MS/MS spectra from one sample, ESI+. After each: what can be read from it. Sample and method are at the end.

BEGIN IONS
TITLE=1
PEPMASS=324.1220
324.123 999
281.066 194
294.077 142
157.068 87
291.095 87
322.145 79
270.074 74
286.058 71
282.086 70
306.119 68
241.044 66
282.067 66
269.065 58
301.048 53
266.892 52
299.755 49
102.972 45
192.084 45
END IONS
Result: Composition C19H18NO4+; not identified further. A better scan would help confirm this. tR 7.2 min.

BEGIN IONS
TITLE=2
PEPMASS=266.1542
266.153 999 C18H20NO+ precursor
181.088 536
196.112 421 C14H14N+ loss of C4H6O
168.081 185 C12H10N+ loss of C6H10O
197.113 154
236.083 124
248.143 98 C18H18N+ loss of H2O
218.099 91
232.121 87
185.137 77
180.077 72
216.076 70
209.123 68
250.123 68 C17H16NO+ loss of CH4
98.987 65
165.065 65
218.933 59
238.158 59 C17H20N+ loss of CO
END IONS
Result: Ion C18H20NO+, likely [M+H]+ of C18H19NO; structure open. Estimated probability 0.82. tR 7.1 min.
Candidates for C18H19NO [M+H]+, with the chance of each: 3-Acetyl-9-butylcarbazole, CCCCn1c2ccccc2c2cc(C(C)=O)ccc21 0.13; CCCC(=O)N1c2c(-c3ccccc3)cc(C)c(C)c21 0.09; CCc1ccc(-c2ccccn2)c2c1C(=O)CC(C)C2 0.06; something else 0.72

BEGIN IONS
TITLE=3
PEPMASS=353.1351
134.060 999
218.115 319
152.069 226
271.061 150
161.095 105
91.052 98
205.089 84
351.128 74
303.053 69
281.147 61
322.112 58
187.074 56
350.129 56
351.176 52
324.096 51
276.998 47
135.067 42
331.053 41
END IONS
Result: Tentative formulas, best first: C16H21N2O7+, score 0.13. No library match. tR 7.1 min.

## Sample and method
Organism: Citrus sinensis
Acquired on: maXis 4G
Preparation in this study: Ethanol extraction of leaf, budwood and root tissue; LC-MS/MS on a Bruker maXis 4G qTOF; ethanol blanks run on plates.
Setting: orchard grove
Health: Survivor
Disease rating: 1
Genotype: rootstock Swingle
Material: Roots
Strain: Hamlin scion
Extract: ethanol
Title: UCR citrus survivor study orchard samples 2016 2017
